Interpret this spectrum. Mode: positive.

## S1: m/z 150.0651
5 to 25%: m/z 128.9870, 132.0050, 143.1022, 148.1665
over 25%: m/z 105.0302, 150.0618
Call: Tentative composition C7H8N3O+. This scan alone may not settle the call. (p = 0.66). RT = 41 s

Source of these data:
Sample origin: Homo sapiens
MS platform: maXis
Clinical group: healthy
Material: skin
Project: DrugMetabolism
Tags: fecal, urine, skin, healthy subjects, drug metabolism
